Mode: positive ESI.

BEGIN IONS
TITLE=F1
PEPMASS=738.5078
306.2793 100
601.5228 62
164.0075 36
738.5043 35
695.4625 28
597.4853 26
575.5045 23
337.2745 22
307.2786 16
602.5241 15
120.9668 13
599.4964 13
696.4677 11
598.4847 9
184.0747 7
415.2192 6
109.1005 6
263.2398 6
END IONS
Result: Mass differences fit C2H8NO4P to 597.4853. Fragments: 695.4625 C37H69NaO8P+, 337.2745 C21H37O3+, 306.2793 C20H36NO+, 164.0075 C2H8NNaO4P+. Tentative composition C39H74NNaO8P+. Observed at 9.6 min.

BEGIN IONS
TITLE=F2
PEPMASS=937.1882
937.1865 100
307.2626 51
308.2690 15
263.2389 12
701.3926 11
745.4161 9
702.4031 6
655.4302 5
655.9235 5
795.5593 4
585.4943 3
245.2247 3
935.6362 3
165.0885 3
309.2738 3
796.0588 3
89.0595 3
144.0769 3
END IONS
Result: By mass alone: 89.0595 C4H9O2+. No formula scored well. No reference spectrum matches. Observed at 12.6 min.

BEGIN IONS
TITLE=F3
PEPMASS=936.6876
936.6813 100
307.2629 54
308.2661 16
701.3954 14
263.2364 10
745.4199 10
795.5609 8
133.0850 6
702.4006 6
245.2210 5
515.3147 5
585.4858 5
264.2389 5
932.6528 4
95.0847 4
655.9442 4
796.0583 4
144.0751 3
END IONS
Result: By mass alone: 95.0847 C7H11+. No formula scored well. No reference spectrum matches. Observed at 12.6 min.

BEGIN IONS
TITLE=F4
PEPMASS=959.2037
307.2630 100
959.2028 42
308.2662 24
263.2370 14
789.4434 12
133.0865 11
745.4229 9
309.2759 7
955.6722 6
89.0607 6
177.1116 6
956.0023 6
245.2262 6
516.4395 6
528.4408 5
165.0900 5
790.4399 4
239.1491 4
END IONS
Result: By mass alone: 89.0607 C4H9O2+. No formula scored well. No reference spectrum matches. Observed at 10.9 min.

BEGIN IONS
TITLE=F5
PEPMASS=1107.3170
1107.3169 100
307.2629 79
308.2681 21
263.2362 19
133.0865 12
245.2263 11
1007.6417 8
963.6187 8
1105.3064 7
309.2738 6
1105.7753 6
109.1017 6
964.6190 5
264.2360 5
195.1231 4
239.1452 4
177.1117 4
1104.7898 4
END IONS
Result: By mass alone: 109.1017 C8H13+. No formula scored well. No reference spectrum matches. Observed at 12.3 min.

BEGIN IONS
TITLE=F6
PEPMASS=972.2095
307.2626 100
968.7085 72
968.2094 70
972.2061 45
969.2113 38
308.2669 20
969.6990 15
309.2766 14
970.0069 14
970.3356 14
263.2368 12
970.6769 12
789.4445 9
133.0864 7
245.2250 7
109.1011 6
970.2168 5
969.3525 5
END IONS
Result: By mass alone: 109.1011 C8H13+. No formula scored well. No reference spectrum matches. Observed at 12.2 min.

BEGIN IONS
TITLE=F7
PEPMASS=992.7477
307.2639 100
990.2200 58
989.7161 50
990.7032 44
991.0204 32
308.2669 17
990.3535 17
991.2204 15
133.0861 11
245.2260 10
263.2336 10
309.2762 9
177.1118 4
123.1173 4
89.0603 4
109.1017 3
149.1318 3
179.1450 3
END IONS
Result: Tentative composition C50H106NO17+. The call may need more than this one scan. Observed at 11.8 min.

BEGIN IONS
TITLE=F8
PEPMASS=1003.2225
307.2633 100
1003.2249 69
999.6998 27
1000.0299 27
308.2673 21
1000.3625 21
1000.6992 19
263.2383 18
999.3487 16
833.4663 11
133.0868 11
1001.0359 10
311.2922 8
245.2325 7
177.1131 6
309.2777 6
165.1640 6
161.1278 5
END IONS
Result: By mass alone: 165.1640 C12H21+. No formula scored well. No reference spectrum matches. Observed at 12.4 min.

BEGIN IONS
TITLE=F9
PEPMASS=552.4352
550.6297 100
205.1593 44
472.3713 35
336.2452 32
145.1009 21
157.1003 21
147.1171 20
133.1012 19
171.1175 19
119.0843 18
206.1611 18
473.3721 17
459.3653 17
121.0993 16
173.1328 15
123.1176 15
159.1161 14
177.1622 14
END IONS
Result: By mass alone: 173.1328 C13H17+, 171.1175 C13H15+, 159.1161 C12H15+, 157.1003 C12H13+, 147.1171 C11H15+, 145.1009 C11H13+, 123.1176 C9H15+. No formula scored well. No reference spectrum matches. Observed at 10.3 min.

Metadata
MS platform: maXis
Run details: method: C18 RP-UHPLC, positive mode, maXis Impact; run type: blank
Dataset: GFOP - Food - Plate8 normalLQ
Accession: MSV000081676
